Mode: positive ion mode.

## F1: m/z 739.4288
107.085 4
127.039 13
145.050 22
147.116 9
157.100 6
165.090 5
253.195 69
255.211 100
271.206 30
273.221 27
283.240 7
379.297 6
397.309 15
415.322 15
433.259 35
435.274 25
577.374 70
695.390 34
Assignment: Tentatively Melongoside F, CC1CCC2(OC1)OC1CC3C4CC=C5CC(OC6OC(CO)C(O)C(O)C6OC6OC(CO)C(O)C(O)C6O)CCC5(C)C4CCC3(C)C1C2C or a related isomer (C39H62O13, [M+H]+). Class: Steroids and steroid derivatives. Confidence 0.51. It comes off at 325 s.
Peak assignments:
m/z 107.085 C8H11+
m/z 127.039 C6H7O3+
m/z 145.050 C6H9O4+
m/z 147.116 C11H15+
m/z 157.100 C12H13+
m/z 253.195 C19H25+
m/z 255.211 C19H27+
m/z 271.206 C19H27O+
m/z 273.221 C19H29O+
m/z 397.309 C27H41O2+
m/z 415.322 C27H43O3+
m/z 433.259 C25H37O6+
m/z 435.274 C25H39O6+
m/z 577.374 C33H53O8+ (loss of C6H10O5)

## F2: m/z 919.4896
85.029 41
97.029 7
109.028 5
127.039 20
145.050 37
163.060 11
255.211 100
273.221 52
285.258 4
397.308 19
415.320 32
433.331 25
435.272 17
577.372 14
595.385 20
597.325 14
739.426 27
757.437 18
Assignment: C45H75O19+; most likely C45H74O19 as [M+H]+. No structure assigned. Class: Steroids and steroid derivatives. Confidence 0.87. It comes off at 323 s.
Peak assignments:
m/z 85.029 C4H5O2+
m/z 97.029 C5H5O2+
m/z 109.028 C6H5O2+
m/z 127.039 C6H7O3+
m/z 145.050 C6H9O4+
m/z 163.060 C6H11O5+
m/z 255.211 C19H27+
m/z 273.221 C19H29O+
m/z 285.258 C21H33+
m/z 415.320 C27H43O3+
m/z 433.331 C27H45O4+
m/z 435.272 C25H39O6+
m/z 577.372 C33H53O8+
m/z 595.385 C33H55O9+
m/z 597.325 C31H49O11+
m/z 739.426 C39H63O13+ (loss of C6H12O6)
m/z 757.437 C39H65O14+ (loss of C6H10O5)

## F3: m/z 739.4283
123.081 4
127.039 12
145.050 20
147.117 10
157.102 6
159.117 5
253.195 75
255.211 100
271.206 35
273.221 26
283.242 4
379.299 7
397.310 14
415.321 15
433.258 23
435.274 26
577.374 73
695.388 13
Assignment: Tentatively Melongoside F, CC1CCC2(OC1)OC1CC3C4CC=C5CC(OC6OC(CO)C(O)C(O)C6OC6OC(CO)C(O)C(O)C6O)CCC5(C)C4CCC3(C)C1C2C or a related isomer (C39H62O13, [M+H]+). Class: Steroids and steroid derivatives. Confidence 0.51. It comes off at 326 s.
Peak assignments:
m/z 123.081 C8H11O+
m/z 127.039 C6H7O3+
m/z 145.050 C6H9O4+
m/z 147.117 C11H15+
m/z 157.102 C12H13+
m/z 159.117 C12H15+
m/z 253.195 C19H25+
m/z 255.211 C19H27+
m/z 271.206 C19H27O+
m/z 273.221 C19H29O+
m/z 283.242 C21H31+
m/z 379.299 C27H39O+
m/z 397.310 C27H41O2+
m/z 415.321 C27H43O3+
m/z 433.258 C25H37O6+
m/z 435.274 C25H39O6+
m/z 577.374 C33H53O8+ (loss of C6H10O5)

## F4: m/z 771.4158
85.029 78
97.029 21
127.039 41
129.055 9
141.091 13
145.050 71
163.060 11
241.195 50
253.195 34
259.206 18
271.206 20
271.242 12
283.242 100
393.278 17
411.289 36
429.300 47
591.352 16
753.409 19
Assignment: C39H63O15+; most likely C39H62O15 as [M+H]+. No structure assigned. Class: Steroids and steroid derivatives. Confidence 0.85. It comes off at 331 s.
Peak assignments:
m/z 85.029 C4H5O2+
m/z 97.029 C5H5O2+
m/z 127.039 C6H7O3+
m/z 129.055 C6H9O3+
m/z 141.091 C8H13O2+
m/z 145.050 C6H9O4+
m/z 163.060 C6H11O5+
m/z 241.195 C18H25+
m/z 253.195 C19H25+
m/z 259.206 C18H27O+
m/z 271.206 C19H27O+
m/z 271.242 C20H31+
m/z 283.242 C21H31+
m/z 393.278 C27H37O2+
m/z 411.289 C27H39O3+
m/z 429.300 C27H41O4+
m/z 591.352 C33H51O9+ (loss of C6H12O6)
m/z 753.409 C39H61O14+ (loss of H2O)

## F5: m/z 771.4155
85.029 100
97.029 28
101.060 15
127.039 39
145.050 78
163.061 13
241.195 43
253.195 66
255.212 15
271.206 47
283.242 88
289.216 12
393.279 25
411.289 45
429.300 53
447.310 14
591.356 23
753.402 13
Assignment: C39H63O15+; most likely C39H62O15 as [M+H]+. No structure assigned. Class: Steroids and steroid derivatives. Confidence 0.84. It comes off at 326 s.
Peak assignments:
m/z 85.029 C4H5O2+
m/z 97.029 C5H5O2+
m/z 101.060 C5H9O2+
m/z 127.039 C6H7O3+
m/z 145.050 C6H9O4+
m/z 163.061 C6H11O5+
m/z 241.195 C18H25+
m/z 253.195 C19H25+
m/z 255.212 C19H27+
m/z 271.206 C19H27O+
m/z 283.242 C21H31+
m/z 289.216 C19H29O2+
m/z 393.279 C27H37O2+
m/z 411.289 C27H39O3+
m/z 429.300 C27H41O4+
m/z 447.310 C27H43O5+
m/z 591.356 C33H51O9+ (loss of C6H12O6)
m/z 753.402 C39H61O14+ (loss of H2O)

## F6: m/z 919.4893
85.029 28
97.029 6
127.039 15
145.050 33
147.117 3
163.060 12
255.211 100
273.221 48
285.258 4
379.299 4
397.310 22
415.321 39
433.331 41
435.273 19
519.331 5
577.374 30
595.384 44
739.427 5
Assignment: C45H75O19+; most likely C45H74O19 as [M+H]+. No structure assigned. Class: Steroids and steroid derivatives. Confidence 0.88. It comes off at 330 s.
Peak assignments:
m/z 85.029 C4H5O2+
m/z 97.029 C5H5O2+
m/z 127.039 C6H7O3+
m/z 145.050 C6H9O4+
m/z 163.060 C6H11O5+
m/z 255.211 C19H27+
m/z 273.221 C19H29O+
m/z 397.310 C27H41O2+
m/z 415.321 C27H43O3+
m/z 433.331 C27H45O4+
m/z 435.273 C25H39O6+
m/z 519.331 C30H47O7+
m/z 577.374 C33H53O8+
m/z 595.384 C33H55O9+
m/z 739.427 C39H63O13+ (loss of C6H12O6)

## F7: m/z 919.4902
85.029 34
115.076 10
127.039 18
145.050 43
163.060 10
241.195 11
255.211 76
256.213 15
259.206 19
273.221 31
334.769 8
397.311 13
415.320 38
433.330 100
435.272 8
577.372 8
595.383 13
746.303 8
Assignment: C45H75O19+; most likely C45H74O19 as [M+H]+. No structure assigned. Class: Steroids and steroid derivatives. Confidence 0.85. It comes off at 318 s.
Peak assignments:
m/z 85.029 C4H5O2+
m/z 115.076 C6H11O2+
m/z 127.039 C6H7O3+
m/z 145.050 C6H9O4+
m/z 163.060 C6H11O5+
m/z 241.195 C18H25+
m/z 255.211 C19H27+
m/z 259.206 C18H27O+
m/z 273.221 C19H29O+
m/z 397.311 C27H41O2+
m/z 415.320 C27H43O3+
m/z 433.330 C27H45O4+
m/z 435.272 C25H39O6+
m/z 577.372 C33H53O8+
m/z 595.383 C33H55O9+

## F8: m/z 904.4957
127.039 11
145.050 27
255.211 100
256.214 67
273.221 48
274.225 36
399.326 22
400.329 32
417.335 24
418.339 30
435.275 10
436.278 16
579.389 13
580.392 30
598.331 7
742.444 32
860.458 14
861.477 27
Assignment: C44H74NO18+; most likely C44H70O18 as [M+NH4]+. No structure assigned. Class: Steroids and steroid derivatives. A better scan would help confirm this. Confidence 0.82. It comes off at 323 s.
Peak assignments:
m/z 127.039 C6H7O3+
m/z 145.050 C6H9O4+
m/z 255.211 C19H27+
m/z 273.221 C19H29O+
m/z 399.326 C27H43O2+
m/z 417.335 C27H45O3+
m/z 435.275 C25H39O6+
m/z 436.278 C32H36O+•
m/z 579.389 C33H55O8+

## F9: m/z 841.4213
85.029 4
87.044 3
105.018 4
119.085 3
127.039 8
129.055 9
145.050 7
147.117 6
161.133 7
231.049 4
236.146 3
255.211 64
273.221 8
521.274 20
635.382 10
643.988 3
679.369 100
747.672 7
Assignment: C42H65O17+; most likely C42H64O17 as [M+H]+. No structure assigned. A better scan would help confirm this. Confidence 0.87. It comes off at 344 s.
Peak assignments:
m/z 127.039 C6H7O3+
m/z 129.055 C6H9O3+
m/z 145.050 C6H9O4+
m/z 147.117 C11H15+
m/z 161.133 C12H17+
m/z 231.049 C9H11O7+
m/z 255.211 C19H27+
m/z 273.221 C19H29O+
m/z 521.274 C28H41O9+
m/z 679.369 C36H55O12+ (loss of C6H10O5)

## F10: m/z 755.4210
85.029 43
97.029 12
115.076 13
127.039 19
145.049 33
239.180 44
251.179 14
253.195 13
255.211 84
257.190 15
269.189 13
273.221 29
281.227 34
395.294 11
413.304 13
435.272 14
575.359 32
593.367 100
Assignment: C39H63O14+; most likely C39H62O14 as [M+H]+. No structure assigned. Confidence 0.76. It comes off at 325 s.
Peak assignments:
m/z 85.029 C4H5O2+
m/z 97.029 C5H5O2+
m/z 115.076 C6H11O2+
m/z 127.039 C6H7O3+
m/z 145.049 C6H9O4+
m/z 239.180 C18H23+
m/z 251.179 C19H23+
m/z 253.195 C19H25+
m/z 255.211 C19H27+
m/z 257.190 C18H25O+
m/z 269.189 C19H25O+
m/z 273.221 C19H29O+
m/z 281.227 C21H29+
m/z 395.294 C27H39O2+
m/z 413.304 C27H41O3+
m/z 435.272 C25H39O6+
m/z 575.359 C33H51O8+ (loss of C6H12O6)
m/z 593.367 C33H53O9+ (loss of C6H10O5)

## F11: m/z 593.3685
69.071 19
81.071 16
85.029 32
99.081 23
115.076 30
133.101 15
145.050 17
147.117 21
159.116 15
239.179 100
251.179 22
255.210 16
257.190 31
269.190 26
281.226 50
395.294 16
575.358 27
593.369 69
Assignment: C33H53O9+; most likely C33H52O9 as [M+H]+. No structure assigned. Confidence 0.83. It comes off at 324 s.
Peak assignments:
m/z 69.071 C5H9+
m/z 81.071 C6H9+
m/z 85.029 C4H5O2+
m/z 99.081 C6H11O+
m/z 115.076 C6H11O2+
m/z 133.101 C10H13+
m/z 145.050 C6H9O4+
m/z 147.117 C11H15+
m/z 159.116 C12H15+
m/z 239.179 C18H23+
m/z 251.179 C19H23+
m/z 255.210 C19H27+
m/z 257.190 C18H25O+
m/z 269.190 C19H25O+
m/z 281.226 C21H29+
m/z 395.294 C27H39O2+ (loss of C6H14O7)
m/z 575.358 C33H51O8+ (loss of H2O)
m/z 593.369 C33H53O9+ precursor

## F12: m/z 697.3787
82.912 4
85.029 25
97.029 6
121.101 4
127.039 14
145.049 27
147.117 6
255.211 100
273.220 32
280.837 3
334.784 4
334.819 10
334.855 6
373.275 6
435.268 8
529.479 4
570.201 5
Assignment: Ion formula probably C36H57O13+. Confidence 0.80. It comes off at 344 s.
Peak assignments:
m/z 85.029 C4H5O2+
m/z 97.029 C5H5O2+
m/z 121.101 C9H13+
m/z 127.039 C6H7O3+
m/z 145.049 C6H9O4+
m/z 147.117 C11H15+
m/z 255.211 C19H27+
m/z 273.220 C19H29O+
m/z 373.275 C24H37O3+

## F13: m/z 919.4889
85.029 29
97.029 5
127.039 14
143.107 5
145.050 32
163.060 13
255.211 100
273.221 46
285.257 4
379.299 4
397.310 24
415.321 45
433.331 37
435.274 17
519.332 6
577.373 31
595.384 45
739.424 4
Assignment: C45H75O19+; most likely C45H74O19 as [M+H]+. No structure assigned. Class: Steroids and steroid derivatives. Confidence 0.88. It comes off at 329 s.
Peak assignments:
m/z 85.029 C4H5O2+
m/z 97.029 C5H5O2+
m/z 127.039 C6H7O3+
m/z 143.107 C8H15O2+
m/z 145.050 C6H9O4+
m/z 163.060 C6H11O5+
m/z 255.211 C19H27+
m/z 273.221 C19H29O+
m/z 285.257 C21H33+
m/z 397.310 C27H41O2+
m/z 415.321 C27H43O3+
m/z 433.331 C27H45O4+
m/z 435.274 C25H39O6+
m/z 519.332 C30H47O7+
m/z 577.373 C33H53O8+
m/z 595.384 C33H55O9+
m/z 739.424 C39H63O13+ (loss of C6H12O6)

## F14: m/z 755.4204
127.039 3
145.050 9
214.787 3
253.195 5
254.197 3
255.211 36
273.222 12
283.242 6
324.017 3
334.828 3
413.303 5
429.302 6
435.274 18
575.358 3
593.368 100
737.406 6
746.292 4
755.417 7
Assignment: Ion formula probably C39H63O14+. A better scan would help confirm this. Confidence 0.79. It comes off at 332 s.
Peak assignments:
m/z 145.050 C6H9O4+
m/z 253.195 C19H25+
m/z 255.211 C19H27+
m/z 273.222 C19H29O+
m/z 283.242 C21H31+
m/z 429.302 C27H41O4+
m/z 435.274 C25H39O6+
m/z 593.368 C33H53O9+ (loss of C6H10O5)
m/z 755.417 C39H63O14+ precursor

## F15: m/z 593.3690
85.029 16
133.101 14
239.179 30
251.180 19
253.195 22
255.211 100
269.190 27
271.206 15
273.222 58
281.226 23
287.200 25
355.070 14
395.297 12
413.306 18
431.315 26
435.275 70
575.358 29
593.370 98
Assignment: C33H53O9+; most likely C33H52O9 as [M+H]+. No structure assigned. Class: Steroids and steroid derivatives. Confidence 0.84. It comes off at 326 s.
Peak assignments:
m/z 85.029 C4H5O2+
m/z 133.101 C10H13+
m/z 239.179 C18H23+
m/z 251.180 C19H23+
m/z 253.195 C19H25+
m/z 255.211 C19H27+
m/z 269.190 C19H25O+
m/z 271.206 C19H27O+
m/z 273.222 C19H29O+
m/z 281.226 C21H29+
m/z 287.200 C19H27O2+
m/z 413.306 C27H41O3+ (loss of C6H12O6)
m/z 431.315 C27H43O4+ (loss of C6H10O5)
m/z 435.275 C25H39O6+ (loss of C8H14O3)
m/z 575.358 C33H51O8+ (loss of H2O)
m/z 593.370 C33H53O9+ precursor
Ranked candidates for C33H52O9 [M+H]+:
CC1CCC2(OC1)OC1CC3C4CC=C5CC(OC6OC(CO)C(O)C(O)C6O)CCC5(C)C4CCC3(C)C1C2(C)O (in silico), p=0.13
CC1CCC2(OC1)OC1CC3C4CC=C5CC(OC6OC(CO)C(O)C(O)C6O)CCC5(C)C4CCC3(C)C1C2CO (in silico), p=0.06
something else, p=0.81

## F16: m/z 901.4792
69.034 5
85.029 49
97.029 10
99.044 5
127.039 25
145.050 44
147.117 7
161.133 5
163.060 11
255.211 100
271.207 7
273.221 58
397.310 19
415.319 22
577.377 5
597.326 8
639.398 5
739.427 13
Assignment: Tentatively C=C(CCC1(O)OC2CC3C4CCC5CC(OC6OC(CO)C(O)C(O)C6OC6OC(CO)C(O)C(O)C6O)CCC5(C)C4CCC3(C)C2C1C)COC1OC(CO)C(O)C(O)C1O or a related isomer (C45H74O19, [M+H-H2O]+). Class: Steroids and steroid derivatives. Confidence 0.50. It comes off at 336 s.
Peak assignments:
m/z 69.034 C4H5O+
m/z 85.029 C4H5O2+
m/z 97.029 C5H5O2+
m/z 99.044 C5H7O2+
m/z 127.039 C6H7O3+
m/z 145.050 C6H9O4+
m/z 147.117 C11H15+
m/z 161.133 C12H17+
m/z 163.060 C6H11O5+
m/z 255.211 C19H27+
m/z 271.207 C19H27O+
m/z 273.221 C19H29O+
m/z 397.310 C27H41O2+
m/z 415.319 C27H43O3+
m/z 577.377 C33H53O8+
m/z 597.326 C31H49O11+
m/z 639.398 C31H59O13+
m/z 739.427 C39H63O13+ (loss of C6H10O5)

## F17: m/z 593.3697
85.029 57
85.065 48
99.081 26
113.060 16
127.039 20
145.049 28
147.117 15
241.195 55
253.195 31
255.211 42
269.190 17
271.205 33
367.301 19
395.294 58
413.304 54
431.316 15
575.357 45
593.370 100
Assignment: Ion formula probably C33H53O9+. A better scan would help confirm this. Confidence 0.69. It comes off at 334 s.
Peak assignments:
m/z 85.029 C4H5O2+
m/z 85.065 C5H9O+
m/z 99.081 C6H11O+
m/z 113.060 C6H9O2+
m/z 127.039 C6H7O3+
m/z 145.049 C6H9O4+
m/z 147.117 C11H15+
m/z 241.195 C18H25+
m/z 253.195 C19H25+
m/z 255.211 C19H27+
m/z 269.190 C19H25O+
m/z 271.205 C19H27O+
m/z 367.301 C26H39O+
m/z 395.294 C27H39O2+ (loss of C6H14O7)
m/z 413.304 C27H41O3+ (loss of C6H12O6)
m/z 431.316 C27H43O4+ (loss of C6H10O5)
m/z 575.357 C33H51O8+ (loss of H2O)
m/z 593.370 C33H53O9+ precursor

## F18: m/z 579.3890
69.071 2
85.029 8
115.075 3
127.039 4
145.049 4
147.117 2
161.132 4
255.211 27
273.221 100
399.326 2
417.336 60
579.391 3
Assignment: [M+H]+ of C33H54O8; probably Timosaponin a1, CC1CCC2(OC1)OC1CC3C4CCC5CC(OC6OC(CO)C(O)C(O)C6O)CCC5(C)C4CCC3(C)C1C2C or a near isomer. Confidence 0.89. It comes off at 344 s.
Peak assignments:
m/z 85.029 C4H5O2+
m/z 161.132 C12H17+
m/z 255.211 C19H27+
m/z 273.221 C19H29O+
m/z 417.336 C27H45O3+ (loss of C6H10O5)
m/z 579.391 C33H55O8+ precursor
Ranked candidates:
Timosaponin a1, CC1CCC2(OC1)OC1CC3C4CCC5CC(OC6OC(CO)C(O)C(O)C6O)CCC5(C)C4CCC3(C)C1C2C as [M+H]+, p=0.50
Asparagoside B, CC(CCC1(O)OC2CC3C4CCC5CC(O)CCC5(C)C4CCC3(C)C2C1C)COC1OC(CO)C(O)C(O)C1O as [M+H-H2O]+, p=0.05
CC1CCC2(OC1)OC1CC3C4CCC5CC(OC(O)C(O)=C(O)C(O)CCO)CCC5(C)C4CCC3(C)C1C2C as [M+H]+, p=0.03
something else, p=0.42

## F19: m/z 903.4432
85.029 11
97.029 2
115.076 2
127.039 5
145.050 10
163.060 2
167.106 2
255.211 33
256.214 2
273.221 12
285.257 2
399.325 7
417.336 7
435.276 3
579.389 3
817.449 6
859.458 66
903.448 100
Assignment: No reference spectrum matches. No formula scored well. Low-mass fragments fit 127.039 C6H7O3+, 85.029 C4H5O2+. It comes off at 318 s.

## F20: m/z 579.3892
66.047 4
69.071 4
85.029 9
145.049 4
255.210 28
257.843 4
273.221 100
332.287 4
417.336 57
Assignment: [M+H]+ of C33H54O8; probably Timosaponin a1, CC1CCC2(OC1)OC1CC3C4CCC5CC(OC6OC(CO)C(O)C(O)C6O)CCC5(C)C4CCC3(C)C1C2C or a near isomer. Confidence 0.86. It comes off at 345 s.
Peak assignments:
m/z 69.071 C5H9+
m/z 85.029 C4H5O2+
m/z 145.049 C6H9O4+
m/z 255.210 C19H27+
m/z 273.221 C19H29O+
m/z 417.336 C27H45O3+ (loss of C6H10O5)
Ranked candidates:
Timosaponin a1, CC1CCC2(OC1)OC1CC3C4CCC5CC(OC6OC(CO)C(O)C(O)C6O)CCC5(C)C4CCC3(C)C1C2C as [M+H]+, p=0.48
Asparagoside B, CC(CCC1(O)OC2CC3C4CCC5CC(O)CCC5(C)C4CCC3(C)C2C1C)COC1OC(CO)C(O)C(O)C1O as [M+H-H2O]+, p=0.05
CC1CCC2(OC1)OC1CC3C4CCC5CC(OC(O)C(O)=C(O)C(O)CCO)CCC5(C)C4CCC3(C)C1C2C as [M+H]+, p=0.03
something else, p=0.44

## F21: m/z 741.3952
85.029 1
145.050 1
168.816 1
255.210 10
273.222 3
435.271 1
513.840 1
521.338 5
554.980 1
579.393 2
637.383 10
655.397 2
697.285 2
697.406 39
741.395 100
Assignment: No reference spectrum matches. Candidate ion formulas, none certain: C40H57N2O11+, score 0.09. Neutral losses: CO2 to 697.406. It comes off at 333 s.

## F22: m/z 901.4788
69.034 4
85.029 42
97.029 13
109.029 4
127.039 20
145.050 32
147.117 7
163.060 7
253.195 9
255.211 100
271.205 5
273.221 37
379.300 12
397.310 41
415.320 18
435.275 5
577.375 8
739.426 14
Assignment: Tentatively C=C(CCC1(O)OC2CC3C4CCC5CC(OC6OC(CO)C(O)C(O)C6OC6OC(CO)C(O)C(O)C6O)CCC5(C)C4CCC3(C)C2C1C)COC1OC(CO)C(O)C(O)C1O or a related isomer (C45H74O19, [M+H-H2O]+). Class: Steroids and steroid derivatives. Confidence 0.50. It comes off at 317 s.
Peak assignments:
m/z 69.034 C4H5O+
m/z 85.029 C4H5O2+
m/z 97.029 C5H5O2+
m/z 109.029 C6H5O2+
m/z 127.039 C6H7O3+
m/z 145.050 C6H9O4+
m/z 147.117 C11H15+
m/z 163.060 C6H11O5+
m/z 253.195 C19H25+
m/z 255.211 C19H27+
m/z 271.205 C19H27O+
m/z 273.221 C19H29O+
m/z 379.300 C27H39O+
m/z 397.310 C27H41O2+
m/z 415.320 C27H43O3+
m/z 435.275 C25H39O6+
m/z 577.375 C33H53O8+
m/z 739.426 C39H63O13+ (loss of C6H10O5)

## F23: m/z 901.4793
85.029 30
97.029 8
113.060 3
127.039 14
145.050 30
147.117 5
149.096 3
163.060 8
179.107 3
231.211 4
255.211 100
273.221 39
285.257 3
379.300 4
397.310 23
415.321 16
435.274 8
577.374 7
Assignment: Tentatively C=C(CCC1(O)OC2CC3C4CCC5CC(OC6OC(CO)C(O)C(O)C6OC6OC(CO)C(O)C(O)C6O)CCC5(C)C4CCC3(C)C2C1C)COC1OC(CO)C(O)C(O)C1O or a related isomer (C45H74O19, [M+H-H2O]+). Confidence 0.50. It comes off at 321 s.
Peak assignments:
m/z 85.029 C4H5O2+
m/z 97.029 C5H5O2+
m/z 127.039 C6H7O3+
m/z 145.050 C6H9O4+
m/z 147.117 C11H15+
m/z 163.060 C6H11O5+
m/z 231.211 C17H27+
m/z 255.211 C19H27+
m/z 273.221 C19H29O+
m/z 379.300 C27H39O+
m/z 397.310 C27H41O2+
m/z 415.321 C27H43O3+
m/z 435.274 C25H39O6+
m/z 577.374 C33H53O8+

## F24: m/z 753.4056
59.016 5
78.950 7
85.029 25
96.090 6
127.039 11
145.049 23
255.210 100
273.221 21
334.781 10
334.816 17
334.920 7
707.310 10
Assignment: Ion formula probably C39H61O14+. Confidence 0.82. It comes off at 342 s.
Peak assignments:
m/z 85.029 C4H5O2+
m/z 127.039 C6H7O3+
m/z 145.049 C6H9O4+
m/z 255.210 C19H27+
m/z 273.221 C19H29O+

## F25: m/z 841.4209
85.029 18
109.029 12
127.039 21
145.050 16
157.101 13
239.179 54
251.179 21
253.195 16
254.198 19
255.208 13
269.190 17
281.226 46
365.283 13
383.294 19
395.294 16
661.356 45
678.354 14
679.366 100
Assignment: Ion formula probably C42H65O17+. Confidence 0.63. It comes off at 338 s.
Peak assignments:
m/z 85.029 C4H5O2+
m/z 109.029 C6H5O2+
m/z 127.039 C6H7O3+
m/z 145.050 C6H9O4+
m/z 157.101 C12H13+
m/z 239.179 C18H23+
m/z 251.179 C19H23+
m/z 253.195 C19H25+
m/z 269.190 C19H25O+
m/z 281.226 C21H29+
m/z 365.283 C26H37O+
m/z 383.294 C26H39O2+
m/z 395.294 C27H39O2+
m/z 661.356 C36H53O11+ (loss of C6H12O6)
m/z 679.366 C36H55O12+ (loss of C6H10O5)

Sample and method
Sample origin: Gaultheria procumbens
Instrument: Orbitrap Fusion
Setting: botanical garden, adult live plants
Material: stem
Data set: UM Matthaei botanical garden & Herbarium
